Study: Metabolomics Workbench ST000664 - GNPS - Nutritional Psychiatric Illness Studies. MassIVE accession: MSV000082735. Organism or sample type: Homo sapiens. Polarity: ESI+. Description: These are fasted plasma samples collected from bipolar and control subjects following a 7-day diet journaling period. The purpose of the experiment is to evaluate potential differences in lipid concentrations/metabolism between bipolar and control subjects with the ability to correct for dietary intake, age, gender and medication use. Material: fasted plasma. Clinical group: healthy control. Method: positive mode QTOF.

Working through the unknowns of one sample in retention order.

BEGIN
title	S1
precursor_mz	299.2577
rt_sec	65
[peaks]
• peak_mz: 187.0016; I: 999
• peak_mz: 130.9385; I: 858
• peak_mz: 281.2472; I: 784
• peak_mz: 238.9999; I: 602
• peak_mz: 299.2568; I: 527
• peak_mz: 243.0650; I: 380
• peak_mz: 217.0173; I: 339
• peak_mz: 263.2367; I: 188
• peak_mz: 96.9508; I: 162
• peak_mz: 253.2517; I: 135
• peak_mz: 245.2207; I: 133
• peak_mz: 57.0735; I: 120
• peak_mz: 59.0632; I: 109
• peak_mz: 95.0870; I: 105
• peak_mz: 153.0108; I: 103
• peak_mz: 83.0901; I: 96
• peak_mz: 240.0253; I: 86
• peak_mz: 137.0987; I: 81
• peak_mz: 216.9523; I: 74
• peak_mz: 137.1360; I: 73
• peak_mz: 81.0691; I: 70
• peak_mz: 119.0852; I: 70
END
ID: Ion formula probably C18H35O3+. Much of the strong signal is not assigned to this ion.

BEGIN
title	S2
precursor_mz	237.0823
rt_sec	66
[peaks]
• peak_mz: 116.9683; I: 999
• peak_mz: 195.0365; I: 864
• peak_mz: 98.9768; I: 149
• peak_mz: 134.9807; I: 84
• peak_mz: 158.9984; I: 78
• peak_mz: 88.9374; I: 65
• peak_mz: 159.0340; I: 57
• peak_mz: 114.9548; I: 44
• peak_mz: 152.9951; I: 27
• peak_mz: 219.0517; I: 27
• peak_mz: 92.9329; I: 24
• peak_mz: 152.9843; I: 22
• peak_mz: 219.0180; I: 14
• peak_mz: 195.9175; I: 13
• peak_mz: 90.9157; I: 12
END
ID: Probably not a sample metabolite as such: calcium adduct ion, CaC8H21O3S+.

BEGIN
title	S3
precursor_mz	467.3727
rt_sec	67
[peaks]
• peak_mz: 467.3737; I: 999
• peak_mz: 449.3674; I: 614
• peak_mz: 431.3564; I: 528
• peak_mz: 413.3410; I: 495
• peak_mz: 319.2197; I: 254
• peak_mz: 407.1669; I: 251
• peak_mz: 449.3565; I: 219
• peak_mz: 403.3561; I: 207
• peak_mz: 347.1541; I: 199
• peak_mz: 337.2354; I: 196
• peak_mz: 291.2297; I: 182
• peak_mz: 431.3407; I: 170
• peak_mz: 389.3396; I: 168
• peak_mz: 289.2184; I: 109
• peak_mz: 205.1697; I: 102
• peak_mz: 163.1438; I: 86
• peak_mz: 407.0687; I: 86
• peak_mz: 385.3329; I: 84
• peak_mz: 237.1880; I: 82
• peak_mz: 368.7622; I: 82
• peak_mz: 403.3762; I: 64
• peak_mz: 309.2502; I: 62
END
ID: Ion formula probably C28H51O5+. This scan alone may not settle the call.

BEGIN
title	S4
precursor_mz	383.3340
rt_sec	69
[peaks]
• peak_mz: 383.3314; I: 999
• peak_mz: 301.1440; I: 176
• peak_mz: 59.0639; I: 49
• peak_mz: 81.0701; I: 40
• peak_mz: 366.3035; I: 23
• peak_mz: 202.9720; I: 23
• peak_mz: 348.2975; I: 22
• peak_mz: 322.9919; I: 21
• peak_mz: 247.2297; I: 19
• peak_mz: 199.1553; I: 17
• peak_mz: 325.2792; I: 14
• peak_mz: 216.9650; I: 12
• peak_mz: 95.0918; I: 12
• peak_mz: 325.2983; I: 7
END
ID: Losses from the precursor: H2O + NH3 to 348.2975. Small ions: 81.0701 C6H9+. No confident formula. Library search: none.

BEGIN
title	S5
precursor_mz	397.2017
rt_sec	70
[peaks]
• peak_mz: 397.2013; I: 999; ann: C24H29O5+ precursor
• peak_mz: 119.0857; I: 517; ann: C9H11+
• peak_mz: 263.1277; I: 489; ann: C15H19O4+ (loss of C9H10O)
• peak_mz: 135.0803; I: 213; ann: C9H11O+
• peak_mz: 207.1010; I: 172; ann: C12H15O3+ (loss of C12H14O2)
• peak_mz: 133.0652; I: 92; ann: C9H9O+
• peak_mz: 107.0865; I: 72; ann: C8H11+
• peak_mz: 199.1101; I: 43
• peak_mz: 129.0548; I: 37; ann: C6H9O3+
• peak_mz: 171.1157; I: 31
• peak_mz: 149.0950; I: 27
• peak_mz: 111.0440; I: 27; ann: C6H7O2+
• peak_mz: 101.0227; I: 26; ann: C4H5O3+
• peak_mz: 217.1226; I: 25; ann: C14H17O2+ (loss of C10H12O3)
• peak_mz: 157.1022; I: 25; ann: C12H13+
• peak_mz: 145.1001; I: 24
• peak_mz: 83.0500; I: 24; ann: C5H7O+
• peak_mz: 133.1021; I: 22; ann: C10H13+
• peak_mz: 91.0538; I: 19
• peak_mz: 69.0355; I: 18
• peak_mz: 173.0964; I: 15
• peak_mz: 105.0718; I: 15
END
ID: Ion formula probably C24H29O5+.
Ranked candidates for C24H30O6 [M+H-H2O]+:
- Dimethyldibenzylidene sorbitol, Cc1ccc(C2OC3COC(c4ccc(C)c(C)c4)OC3C(C(O)CO)O2)cc1C 10%
- Cc1cc(C)cc(C2OC3COC(c4cc(C)cc(C)c4)OC3C(C(O)CO)O2)c1 3%
- other 87%

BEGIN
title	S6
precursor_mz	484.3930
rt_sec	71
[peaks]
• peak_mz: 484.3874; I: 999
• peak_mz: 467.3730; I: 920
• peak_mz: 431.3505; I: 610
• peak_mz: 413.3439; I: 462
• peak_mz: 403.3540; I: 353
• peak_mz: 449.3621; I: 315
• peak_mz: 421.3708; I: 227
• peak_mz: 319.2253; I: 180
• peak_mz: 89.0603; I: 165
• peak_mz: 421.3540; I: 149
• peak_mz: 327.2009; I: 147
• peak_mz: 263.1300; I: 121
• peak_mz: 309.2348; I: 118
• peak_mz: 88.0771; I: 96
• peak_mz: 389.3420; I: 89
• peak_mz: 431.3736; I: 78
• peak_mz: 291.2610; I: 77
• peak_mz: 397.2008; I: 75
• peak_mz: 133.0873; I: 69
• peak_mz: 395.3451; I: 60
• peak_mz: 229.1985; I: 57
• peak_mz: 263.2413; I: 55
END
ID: Small ions: 89.0603 C4H9O2+, 88.0771 C4H10NO+. Possible markers: 89.0603 (polyethylene glycol unit). No confident formula. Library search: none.

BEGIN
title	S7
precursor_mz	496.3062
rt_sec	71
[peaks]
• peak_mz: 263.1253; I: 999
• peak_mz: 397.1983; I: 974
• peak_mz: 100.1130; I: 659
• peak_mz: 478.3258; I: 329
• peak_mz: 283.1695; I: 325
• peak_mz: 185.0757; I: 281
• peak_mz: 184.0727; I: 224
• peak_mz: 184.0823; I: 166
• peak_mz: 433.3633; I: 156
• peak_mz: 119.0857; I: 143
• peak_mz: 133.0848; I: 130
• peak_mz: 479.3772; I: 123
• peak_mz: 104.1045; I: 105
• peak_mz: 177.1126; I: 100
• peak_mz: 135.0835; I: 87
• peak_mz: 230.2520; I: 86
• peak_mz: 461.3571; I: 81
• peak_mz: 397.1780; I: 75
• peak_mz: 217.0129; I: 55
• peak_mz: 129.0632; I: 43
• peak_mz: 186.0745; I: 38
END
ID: Small ions: 119.0857 C9H11+, 100.1130 C6H14N+. No confident formula. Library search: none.

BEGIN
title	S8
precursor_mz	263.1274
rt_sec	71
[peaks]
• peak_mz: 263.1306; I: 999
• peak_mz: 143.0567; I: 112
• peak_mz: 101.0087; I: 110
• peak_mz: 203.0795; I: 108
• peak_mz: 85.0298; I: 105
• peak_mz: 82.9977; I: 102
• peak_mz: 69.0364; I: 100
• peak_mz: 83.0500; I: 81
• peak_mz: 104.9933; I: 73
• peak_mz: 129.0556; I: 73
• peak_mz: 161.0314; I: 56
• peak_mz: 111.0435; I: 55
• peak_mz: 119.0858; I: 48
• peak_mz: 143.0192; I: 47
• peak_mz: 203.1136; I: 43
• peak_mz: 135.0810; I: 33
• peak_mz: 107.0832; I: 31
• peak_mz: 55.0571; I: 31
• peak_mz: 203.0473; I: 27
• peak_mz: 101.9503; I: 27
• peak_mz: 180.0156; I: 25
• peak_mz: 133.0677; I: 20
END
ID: Ion formula probably C15H19O4+. This scan alone may not settle the call.

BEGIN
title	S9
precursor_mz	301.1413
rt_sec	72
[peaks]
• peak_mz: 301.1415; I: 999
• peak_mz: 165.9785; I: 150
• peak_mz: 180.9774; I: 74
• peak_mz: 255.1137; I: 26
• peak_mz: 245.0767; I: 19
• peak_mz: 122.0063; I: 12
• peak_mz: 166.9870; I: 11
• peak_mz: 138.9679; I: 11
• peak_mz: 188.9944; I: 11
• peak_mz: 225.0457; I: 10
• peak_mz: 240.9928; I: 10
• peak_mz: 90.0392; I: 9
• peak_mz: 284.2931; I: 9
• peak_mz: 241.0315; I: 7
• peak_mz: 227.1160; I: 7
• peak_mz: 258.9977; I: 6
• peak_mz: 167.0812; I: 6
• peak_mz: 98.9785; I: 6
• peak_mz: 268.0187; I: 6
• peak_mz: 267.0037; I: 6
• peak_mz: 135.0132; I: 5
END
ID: Ion formula probably C16H22NaO4+.

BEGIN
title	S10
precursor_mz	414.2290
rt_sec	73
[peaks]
• peak_mz: 397.2007; I: 999; ann: C24H29O5+ (loss of NH3)
• peak_mz: 263.1275; I: 815; ann: C15H19O4+ (loss of C9H13NO)
• peak_mz: 119.0863; I: 174; ann: C9H11+
• peak_mz: 135.0807; I: 107; ann: C9H11O+
• peak_mz: 207.1009; I: 69; ann: C12H15O3+
• peak_mz: 133.0649; I: 42; ann: C9H9O+
• peak_mz: 129.0545; I: 35
• peak_mz: 199.1113; I: 29
• peak_mz: 107.0856; I: 27
• peak_mz: 69.0355; I: 23
• peak_mz: 83.0502; I: 22
• peak_mz: 111.0445; I: 18
• peak_mz: 171.1160; I: 16
• peak_mz: 85.0291; I: 13
• peak_mz: 145.1001; I: 12
• peak_mz: 157.1004; I: 12
• peak_mz: 149.0967; I: 12
END
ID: Ion C24H32NO5+, likely [M+NH4]+ of C24H28O5; structure open.

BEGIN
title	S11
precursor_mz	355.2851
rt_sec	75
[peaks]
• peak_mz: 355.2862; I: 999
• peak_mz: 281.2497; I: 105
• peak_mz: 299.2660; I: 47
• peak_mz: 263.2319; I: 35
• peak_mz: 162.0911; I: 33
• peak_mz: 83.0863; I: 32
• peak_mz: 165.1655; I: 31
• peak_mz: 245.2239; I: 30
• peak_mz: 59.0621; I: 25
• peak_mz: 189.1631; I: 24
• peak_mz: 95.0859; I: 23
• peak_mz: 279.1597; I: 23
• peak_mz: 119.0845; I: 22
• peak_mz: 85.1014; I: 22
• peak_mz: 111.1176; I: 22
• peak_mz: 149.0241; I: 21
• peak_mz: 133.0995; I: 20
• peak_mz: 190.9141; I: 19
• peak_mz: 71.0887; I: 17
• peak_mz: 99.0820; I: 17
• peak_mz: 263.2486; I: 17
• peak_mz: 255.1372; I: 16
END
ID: Ion formula probably C21H39O4+.

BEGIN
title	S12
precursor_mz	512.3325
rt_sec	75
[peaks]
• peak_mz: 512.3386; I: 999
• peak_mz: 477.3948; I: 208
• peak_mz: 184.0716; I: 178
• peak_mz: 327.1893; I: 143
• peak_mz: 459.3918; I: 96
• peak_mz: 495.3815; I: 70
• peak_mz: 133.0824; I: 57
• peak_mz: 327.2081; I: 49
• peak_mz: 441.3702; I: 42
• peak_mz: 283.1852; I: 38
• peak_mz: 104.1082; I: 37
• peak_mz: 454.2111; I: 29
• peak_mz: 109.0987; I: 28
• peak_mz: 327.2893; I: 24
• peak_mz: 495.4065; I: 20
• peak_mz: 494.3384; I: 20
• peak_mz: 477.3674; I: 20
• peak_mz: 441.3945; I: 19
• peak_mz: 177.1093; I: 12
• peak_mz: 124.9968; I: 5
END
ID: Composition C24H51NO8P+; not identified further. This scan alone may not settle the call.

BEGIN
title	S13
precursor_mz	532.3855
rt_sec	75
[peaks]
• peak_mz: 532.3883; I: 999; ann: C28H54NO8+ precursor
• peak_mz: 515.3626; I: 245; ann: C28H51O8+ (loss of NH3)
• peak_mz: 403.2310; I: 71; ann: C20H35O8+ (loss of C8H19N)
• peak_mz: 473.2098; I: 67
• peak_mz: 277.2191; I: 37
• peak_mz: 121.0663; I: 34
• peak_mz: 165.0903; I: 25; ann: C10H13O2+
• peak_mz: 218.1529; I: 25; ann: C14H20NO+
• peak_mz: 282.2549; I: 19
• peak_mz: 472.2719; I: 18
• peak_mz: 435.3767; I: 18
• peak_mz: 184.0695; I: 15
• peak_mz: 321.2459; I: 15
• peak_mz: 253.1505; I: 13
• peak_mz: 514.3434; I: 13
• peak_mz: 133.0849; I: 13
• peak_mz: 209.1200; I: 12
• peak_mz: 104.1055; I: 11
• peak_mz: 317.2704; I: 10; ann: C18H37O4+
• peak_mz: 57.0723; I: 6
• peak_mz: 89.0614; I: 5
END
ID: Tentatively CC(C)(C)CC(C)(C)c1ccc(OCCOCCOCCOCCOCCOCCOCCO)cc1 (C28H50O8, [M+NH4]+). Likely class: Benzene and substituted derivatives. This scan alone may not settle the call.
Ranked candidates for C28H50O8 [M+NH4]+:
- CC(C)(C)CC(C)(C)c1ccc(OCCOCCOCCOCCOCCOCCOCCO)cc1 64%
- CCCCCC(C)(C)c1ccc(OCCOCCOCCOCCOCCOCCOCCO)cc1 4%
- other 32%

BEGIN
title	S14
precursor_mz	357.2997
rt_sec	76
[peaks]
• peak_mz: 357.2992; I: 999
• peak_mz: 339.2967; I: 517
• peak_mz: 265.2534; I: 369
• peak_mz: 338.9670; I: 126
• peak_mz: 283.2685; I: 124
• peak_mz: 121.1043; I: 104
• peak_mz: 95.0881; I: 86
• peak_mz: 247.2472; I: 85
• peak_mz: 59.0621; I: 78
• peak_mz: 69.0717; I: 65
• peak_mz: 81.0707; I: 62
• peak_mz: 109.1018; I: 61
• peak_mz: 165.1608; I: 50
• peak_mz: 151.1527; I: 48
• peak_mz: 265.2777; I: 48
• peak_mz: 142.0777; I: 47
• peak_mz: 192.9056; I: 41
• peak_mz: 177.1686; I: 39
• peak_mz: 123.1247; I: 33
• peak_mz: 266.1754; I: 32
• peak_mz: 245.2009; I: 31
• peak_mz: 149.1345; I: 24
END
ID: Composition C21H41O4+; not identified further. This scan alone may not settle the call.

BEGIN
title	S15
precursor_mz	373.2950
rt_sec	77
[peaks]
• peak_mz: 355.2843; I: 999; ann: C21H39O4+ (loss of H2O)
• peak_mz: 281.2481; I: 136; ann: C18H33O2+ (loss of C3H8O3)
• peak_mz: 373.2913; I: 57; ann: C21H41O5+ precursor
• peak_mz: 263.2451; I: 53
• peak_mz: 97.1067; I: 42
• peak_mz: 299.2506; I: 42
• peak_mz: 175.1489; I: 41; ann: C13H19+ (loss of C8H22O5)
• peak_mz: 111.1300; I: 36
• peak_mz: 55.0602; I: 33
• peak_mz: 245.2212; I: 32
• peak_mz: 95.0875; I: 30
• peak_mz: 137.1384; I: 28
• peak_mz: 135.1206; I: 28
• peak_mz: 356.1073; I: 26
• peak_mz: 83.0884; I: 25
• peak_mz: 113.0957; I: 22
• peak_mz: 133.0976; I: 19
• peak_mz: 179.1772; I: 18
• peak_mz: 163.1428; I: 18
• peak_mz: 81.0710; I: 16
• peak_mz: 59.0638; I: 13
• peak_mz: 235.2427; I: 13
END
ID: Ion formula probably C21H41O5+. Another ion of the same compound would help confirm this.

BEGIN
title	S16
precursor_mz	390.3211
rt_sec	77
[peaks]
• peak_mz: 355.2836; I: 999; ann: C21H39O4+ (loss of H2O + NH3)
• peak_mz: 281.2479; I: 161; ann: C18H33O2+ (loss of C3H11NO3)
• peak_mz: 373.2960; I: 136; ann: C21H41O5+ (loss of NH3)
• peak_mz: 299.2579; I: 55; ann: C18H35O3+ (loss of C3H9NO2)
• peak_mz: 263.2386; I: 46; ann: C18H31O+ (loss of C3H13NO4)
• peak_mz: 390.3244; I: 45; ann: C21H44NO5+ precursor
• peak_mz: 245.2233; I: 34
• peak_mz: 253.2544; I: 27
• peak_mz: 97.1022; I: 19
• peak_mz: 83.0865; I: 15
• peak_mz: 95.0856; I: 14
• peak_mz: 113.0961; I: 14
• peak_mz: 109.1005; I: 13
• peak_mz: 235.2423; I: 12
• peak_mz: 85.1029; I: 12
• peak_mz: 99.0808; I: 11
• peak_mz: 135.1171; I: 11
• peak_mz: 195.0360; I: 11
• peak_mz: 163.1515; I: 10
• peak_mz: 161.1363; I: 10
END
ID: Ion C21H44NO5+, likely [M+NH4]+ of C21H40O5; structure open.

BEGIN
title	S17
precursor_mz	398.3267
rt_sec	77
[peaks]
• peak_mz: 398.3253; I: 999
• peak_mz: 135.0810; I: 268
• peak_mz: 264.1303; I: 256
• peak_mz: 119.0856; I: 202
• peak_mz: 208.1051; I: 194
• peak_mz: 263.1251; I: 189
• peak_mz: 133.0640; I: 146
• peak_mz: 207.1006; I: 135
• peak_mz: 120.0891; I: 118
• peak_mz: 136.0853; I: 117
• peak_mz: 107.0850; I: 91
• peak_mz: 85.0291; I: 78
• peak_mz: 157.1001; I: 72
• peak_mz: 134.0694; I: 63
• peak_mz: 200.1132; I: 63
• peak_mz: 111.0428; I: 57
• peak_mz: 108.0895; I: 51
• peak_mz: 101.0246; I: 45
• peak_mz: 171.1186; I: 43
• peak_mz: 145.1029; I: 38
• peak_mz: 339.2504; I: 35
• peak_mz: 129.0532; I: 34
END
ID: Ion formula probably C23H44NO4+.

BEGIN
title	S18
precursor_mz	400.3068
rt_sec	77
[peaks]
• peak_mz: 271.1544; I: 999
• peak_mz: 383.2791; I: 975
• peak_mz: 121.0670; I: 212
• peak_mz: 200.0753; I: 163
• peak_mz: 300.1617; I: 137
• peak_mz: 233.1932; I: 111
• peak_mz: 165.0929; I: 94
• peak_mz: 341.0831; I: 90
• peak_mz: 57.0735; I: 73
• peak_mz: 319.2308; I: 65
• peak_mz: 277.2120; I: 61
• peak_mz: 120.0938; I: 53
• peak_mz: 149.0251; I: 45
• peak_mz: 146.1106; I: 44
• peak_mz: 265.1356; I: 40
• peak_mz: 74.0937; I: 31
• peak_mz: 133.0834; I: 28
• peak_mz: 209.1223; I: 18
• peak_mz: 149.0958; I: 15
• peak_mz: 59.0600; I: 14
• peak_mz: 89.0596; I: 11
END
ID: Candidate ion formulas, none certain: C22H42NO5+ 0.59. Top candidate: [M+NH4]+ of C22H38O5. Assuming C22H42NO5+: assigned ions: 383.2791 C22H39O5+, 271.1544 C14H23O5+. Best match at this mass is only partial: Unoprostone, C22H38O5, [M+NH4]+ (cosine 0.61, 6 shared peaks).

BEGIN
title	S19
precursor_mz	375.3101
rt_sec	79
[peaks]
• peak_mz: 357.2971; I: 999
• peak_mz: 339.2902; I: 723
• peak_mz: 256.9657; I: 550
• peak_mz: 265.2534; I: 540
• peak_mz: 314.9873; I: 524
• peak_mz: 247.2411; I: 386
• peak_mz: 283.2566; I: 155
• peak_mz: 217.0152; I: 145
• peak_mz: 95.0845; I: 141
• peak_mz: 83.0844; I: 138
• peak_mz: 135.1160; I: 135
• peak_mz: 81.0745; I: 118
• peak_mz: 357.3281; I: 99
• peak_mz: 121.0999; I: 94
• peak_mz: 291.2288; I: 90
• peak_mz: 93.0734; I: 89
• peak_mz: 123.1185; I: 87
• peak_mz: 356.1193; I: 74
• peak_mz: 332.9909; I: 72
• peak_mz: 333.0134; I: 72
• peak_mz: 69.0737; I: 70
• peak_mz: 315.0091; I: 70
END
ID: Ion formula probably C21H43O5+. Another ion of the same compound would help confirm this.

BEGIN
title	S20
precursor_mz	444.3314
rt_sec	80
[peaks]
• peak_mz: 444.3347; I: 999; ann: C24H46NO6+ precursor
• peak_mz: 427.3057; I: 914; ann: C24H43O6+ (loss of NH3)
• peak_mz: 315.1795; I: 639; ann: C16H27O6+ (piece *c1ccc(OCCOCCOCCOCCOCCO)cc1)
• peak_mz: 209.1154; I: 156
• peak_mz: 399.2539; I: 141
• peak_mz: 133.0856; I: 135
• peak_mz: 121.0652; I: 121; ann: C8H9O+
• peak_mz: 233.1906; I: 74; ann: C16H25O+ (piece *CCOc1ccc(C(C)(C)CC(C)(C)C)cc1)
• peak_mz: 165.0891; I: 65
• peak_mz: 277.2147; I: 56
• peak_mz: 409.3481; I: 45
• peak_mz: 263.2442; I: 36
• peak_mz: 147.0820; I: 36
• peak_mz: 57.0727; I: 22
• peak_mz: 427.3421; I: 15
• peak_mz: 363.3304; I: 14
• peak_mz: 89.0562; I: 14
• peak_mz: 177.1123; I: 10
END
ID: Likely CC(C)(C)CC(C)(C)c1ccc(OCCOCCOCCOCCOCCO)cc1 (C24H42O6, [M+NH4]+). Likely class: Benzene and substituted derivatives.
Ranked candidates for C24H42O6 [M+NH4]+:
- CC(C)(C)CC(C)(C)c1ccc(OCCOCCOCCOCCOCCO)cc1 73%
- CCCCCC(C)(C)c1ccc(OCCOCCOCCOCCOCCO)cc1 5%
- other 22%

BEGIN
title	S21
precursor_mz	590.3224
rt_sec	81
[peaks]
• peak_mz: 590.3218; I: 999; ann: C30H50NNaO7P+ precursor
• peak_mz: 573.3961; I: 761
• peak_mz: 531.2453; I: 446; ann: C27H41NaO7P+ (loss of C3H9N)
• peak_mz: 447.2553; I: 201; ann: C29H35O4+ (loss of CH15NNaO3P)
• peak_mz: 291.2309; I: 165
• peak_mz: 133.0848; I: 140
• peak_mz: 247.2062; I: 92; ann: C17H27O+
• peak_mz: 335.2639; I: 64
• peak_mz: 89.0601; I: 56
• peak_mz: 177.1092; I: 54
• peak_mz: 221.1366; I: 54
• peak_mz: 104.1070; I: 52; ann: C5H14NO+
• peak_mz: 165.0918; I: 45; ann: C10H13O2+
• peak_mz: 403.2220; I: 37
• peak_mz: 146.9813; I: 32; ann: C2H5NaO4P+
• peak_mz: 209.1143; I: 32; ann: C10H18NaO3+
• peak_mz: 317.2445; I: 31; ann: C19H34NaO2+
• peak_mz: 545.3422; I: 29
• peak_mz: 121.0670; I: 29
• peak_mz: 485.3583; I: 27
• peak_mz: 532.3958; I: 23
• peak_mz: 396.2786; I: 20
END
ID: Ion formula probably C30H50NNaO7P+. Likely class: Glycerophospholipids. This scan alone may not settle the call.

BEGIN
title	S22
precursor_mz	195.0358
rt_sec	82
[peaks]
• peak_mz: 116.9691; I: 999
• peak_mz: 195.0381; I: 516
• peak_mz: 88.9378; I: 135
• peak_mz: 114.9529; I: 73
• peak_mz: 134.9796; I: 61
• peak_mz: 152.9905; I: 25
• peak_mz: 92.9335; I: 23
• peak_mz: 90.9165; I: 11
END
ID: Likely inorganic or metal-containing ion.
